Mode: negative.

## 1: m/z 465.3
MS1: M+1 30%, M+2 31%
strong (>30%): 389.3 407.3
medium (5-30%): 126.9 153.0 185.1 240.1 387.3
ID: Tentative composition C27H45O6-. This ion alone may not settle the call. RT 574 s.

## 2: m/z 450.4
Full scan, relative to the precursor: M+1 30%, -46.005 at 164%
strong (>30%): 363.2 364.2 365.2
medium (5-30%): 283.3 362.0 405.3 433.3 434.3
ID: Tentative composition C27H48NO4-. This ion alone may not settle the call. RT 593 s.

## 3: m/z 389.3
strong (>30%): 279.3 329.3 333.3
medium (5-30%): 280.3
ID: Tentative composition C24H46NaO2-. This ion alone may not settle the call. Confidence 0.78. The spectrum may be mixed. RT 589 s.

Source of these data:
Source: Asparagopsis taxiformis
MS platform: Bruker timsTOF
Sampling year: 2023
Material: gametophyte thalli
Time: Summer
Sample: fractiontype: D'; chromatography: Reversed phase; Phenomenex Kinetex C18 (50 x 2.1mm,1.7um)
Title: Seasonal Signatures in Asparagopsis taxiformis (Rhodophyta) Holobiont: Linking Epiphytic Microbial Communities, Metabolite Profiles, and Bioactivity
